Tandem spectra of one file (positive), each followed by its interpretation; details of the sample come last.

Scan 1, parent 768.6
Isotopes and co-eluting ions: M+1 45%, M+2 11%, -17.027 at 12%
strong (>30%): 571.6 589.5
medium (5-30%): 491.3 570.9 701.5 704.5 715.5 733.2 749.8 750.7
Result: Tentative composition C43H78NO10+. (p = 0.57). Retention 50.4 min. Collision energy 35.

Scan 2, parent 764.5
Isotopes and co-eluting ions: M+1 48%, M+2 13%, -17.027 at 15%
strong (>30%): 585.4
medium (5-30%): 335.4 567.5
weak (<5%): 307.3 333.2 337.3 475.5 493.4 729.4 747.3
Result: Tentative composition C43H74NO10+. Another ion of the same compound would help confirm this. (p = 0.56). Retention 49.4 min. Collision energy 35.

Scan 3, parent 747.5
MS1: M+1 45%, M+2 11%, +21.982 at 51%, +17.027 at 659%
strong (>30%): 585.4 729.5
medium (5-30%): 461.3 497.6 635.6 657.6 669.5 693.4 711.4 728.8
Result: Tentative composition C43H71O10+. This scan alone may not settle the call. Retention 49.4 min. Collision energy 35.

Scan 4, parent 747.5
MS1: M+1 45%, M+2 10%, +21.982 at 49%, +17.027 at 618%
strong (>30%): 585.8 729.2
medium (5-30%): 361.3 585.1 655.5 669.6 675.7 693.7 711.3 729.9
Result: Tentative composition C43H71O10+. This scan alone may not settle the call. Retention 49.4 min. Collision energy 35.

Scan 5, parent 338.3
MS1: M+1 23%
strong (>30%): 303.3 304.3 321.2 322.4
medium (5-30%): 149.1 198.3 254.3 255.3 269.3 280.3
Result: Tentative composition C22H44NO+. This scan alone may not settle the call. Retention 47.7 min. Collision energy 35.

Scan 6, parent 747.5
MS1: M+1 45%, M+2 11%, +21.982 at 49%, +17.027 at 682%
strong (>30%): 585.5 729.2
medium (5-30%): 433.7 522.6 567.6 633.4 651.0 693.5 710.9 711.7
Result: Tentative composition C43H71O10+. This scan alone may not settle the call. Retention 49.3 min. Collision energy 35.

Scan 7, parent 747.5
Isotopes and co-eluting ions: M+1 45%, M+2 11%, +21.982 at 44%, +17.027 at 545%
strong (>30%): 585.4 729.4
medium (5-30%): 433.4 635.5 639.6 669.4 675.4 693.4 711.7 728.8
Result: Tentative composition C43H71O10+. This scan alone may not settle the call. Retention 49.3 min. Collision energy 35.

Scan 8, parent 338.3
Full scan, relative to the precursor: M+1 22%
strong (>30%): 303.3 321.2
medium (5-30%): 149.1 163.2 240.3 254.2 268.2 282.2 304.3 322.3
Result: Tentative composition C22H44NO+. This scan alone may not settle the call. Retention 47.7 min. Collision energy 35.

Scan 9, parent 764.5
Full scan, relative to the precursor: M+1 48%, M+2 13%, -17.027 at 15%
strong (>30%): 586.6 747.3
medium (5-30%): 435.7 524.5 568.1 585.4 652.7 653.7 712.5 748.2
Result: Tentative composition C43H74NO10+. Another ion of the same compound would help confirm this. Retention 49.4 min. Collision energy 35.

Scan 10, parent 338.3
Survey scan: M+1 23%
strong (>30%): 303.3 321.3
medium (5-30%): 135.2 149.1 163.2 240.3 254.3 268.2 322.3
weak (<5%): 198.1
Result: Tentative composition C22H44NO+. This scan alone may not settle the call. Retention 47.9 min. Collision energy 35.

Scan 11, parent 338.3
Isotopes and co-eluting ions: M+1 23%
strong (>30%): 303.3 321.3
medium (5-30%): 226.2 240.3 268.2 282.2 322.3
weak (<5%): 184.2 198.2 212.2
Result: Tentative composition C22H44NO+. This scan alone may not settle the call. Retention 47.8 min. Collision energy 35.

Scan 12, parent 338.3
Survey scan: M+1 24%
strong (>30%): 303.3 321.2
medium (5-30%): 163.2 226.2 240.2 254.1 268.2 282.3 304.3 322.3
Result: Tentative composition C22H44NO+. This scan alone may not settle the call. Retention 47.6 min. Collision energy 35.

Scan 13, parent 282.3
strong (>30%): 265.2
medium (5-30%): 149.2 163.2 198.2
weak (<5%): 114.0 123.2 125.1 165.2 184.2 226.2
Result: Tentative composition C18H36NO+. Retention 55.4 min. Collision energy 35.

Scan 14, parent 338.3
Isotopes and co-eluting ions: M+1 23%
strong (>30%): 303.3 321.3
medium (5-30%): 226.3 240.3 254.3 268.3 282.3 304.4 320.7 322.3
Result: Tentative composition C22H44NO+. This scan alone may not settle the call. Retention 47.8 min. Collision energy 35.

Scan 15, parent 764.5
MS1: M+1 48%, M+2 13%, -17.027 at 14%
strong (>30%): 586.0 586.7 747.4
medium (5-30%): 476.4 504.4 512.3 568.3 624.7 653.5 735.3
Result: Tentative composition C43H74NO10+. Another ion of the same compound would help confirm this. Retention 49.5 min. Collision energy 35.

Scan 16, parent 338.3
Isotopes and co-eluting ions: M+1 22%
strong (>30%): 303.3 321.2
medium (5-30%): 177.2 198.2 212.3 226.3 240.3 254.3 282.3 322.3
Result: Tentative composition C22H44NO+. This scan alone may not settle the call. Retention 47.7 min. Collision energy 35.

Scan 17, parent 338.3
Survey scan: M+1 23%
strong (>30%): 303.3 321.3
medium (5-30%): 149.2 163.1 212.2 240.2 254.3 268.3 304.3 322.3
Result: Tentative composition C22H44NO+. This scan alone may not settle the call. Retention 47.6 min. Collision energy 35.

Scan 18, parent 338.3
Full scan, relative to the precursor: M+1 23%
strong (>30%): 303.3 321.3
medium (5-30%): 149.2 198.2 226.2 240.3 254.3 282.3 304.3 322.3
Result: Tentative composition C22H44NO+. This scan alone may not settle the call. Retention 47.9 min. Collision energy 35.

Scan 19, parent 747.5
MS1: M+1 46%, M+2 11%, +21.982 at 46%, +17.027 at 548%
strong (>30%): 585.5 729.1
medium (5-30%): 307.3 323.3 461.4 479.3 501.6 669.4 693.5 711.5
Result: Tentative composition C43H71O10+. This scan alone may not settle the call. Retention 49.3 min. Collision energy 35.

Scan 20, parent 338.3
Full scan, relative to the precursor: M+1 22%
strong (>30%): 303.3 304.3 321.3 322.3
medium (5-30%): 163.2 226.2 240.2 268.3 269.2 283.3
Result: Tentative composition C22H44NO+. This scan alone may not settle the call. Retention 47.7 min. Collision energy 35.

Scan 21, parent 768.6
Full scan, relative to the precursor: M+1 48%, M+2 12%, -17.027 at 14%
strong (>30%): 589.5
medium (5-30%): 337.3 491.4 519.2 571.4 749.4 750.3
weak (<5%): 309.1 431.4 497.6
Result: Tentative composition C43H78NO10+. (p = 0.57). Retention 49.8 min. Collision energy 35.

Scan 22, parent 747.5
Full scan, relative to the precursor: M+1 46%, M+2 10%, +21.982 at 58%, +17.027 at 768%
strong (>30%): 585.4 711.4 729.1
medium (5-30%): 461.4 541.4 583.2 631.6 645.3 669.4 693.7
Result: Tentative composition C43H71O10+. This scan alone may not settle the call. Retention 49.2 min. Collision energy 35.

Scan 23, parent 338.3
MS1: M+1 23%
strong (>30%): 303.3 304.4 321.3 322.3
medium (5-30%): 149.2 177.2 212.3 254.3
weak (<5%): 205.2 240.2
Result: Tentative composition C22H44NO+. This scan alone may not settle the call. Retention 47.6 min. Collision energy 35.

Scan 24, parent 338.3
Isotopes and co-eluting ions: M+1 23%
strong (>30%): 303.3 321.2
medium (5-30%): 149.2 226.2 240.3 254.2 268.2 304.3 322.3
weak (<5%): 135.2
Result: Tentative composition C22H44NO+. This scan alone may not settle the call. Retention 47.7 min. Collision energy 35.

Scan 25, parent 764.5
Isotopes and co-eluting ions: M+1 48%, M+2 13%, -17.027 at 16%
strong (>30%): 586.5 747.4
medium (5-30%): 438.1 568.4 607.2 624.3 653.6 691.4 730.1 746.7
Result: Tentative composition C43H74NO10+. Another ion of the same compound would help confirm this. Retention 49.4 min. Collision energy 35.

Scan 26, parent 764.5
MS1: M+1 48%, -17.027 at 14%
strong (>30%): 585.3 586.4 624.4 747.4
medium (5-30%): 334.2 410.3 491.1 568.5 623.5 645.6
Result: Tentative composition C43H74NO10+. Another ion of the same compound would help confirm this. Retention 49.5 min. Collision energy 35.

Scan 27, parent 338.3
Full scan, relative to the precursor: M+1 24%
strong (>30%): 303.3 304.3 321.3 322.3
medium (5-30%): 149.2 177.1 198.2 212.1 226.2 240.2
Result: Tentative composition C22H44NO+. This scan alone may not settle the call. Retention 47.6 min. Collision energy 35.

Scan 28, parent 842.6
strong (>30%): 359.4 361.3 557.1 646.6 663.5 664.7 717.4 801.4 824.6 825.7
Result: Tentative composition C42H85NO13P+. Retention 55.6 min. Collision energy 35.

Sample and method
Listed for the study as a whole: Physcomitrium patens, blank sample
Acquired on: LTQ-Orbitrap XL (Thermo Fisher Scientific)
Sample: organism: Physcomitrium patens; treatment: control; strain: Gransden; tissue: gametophore
Title: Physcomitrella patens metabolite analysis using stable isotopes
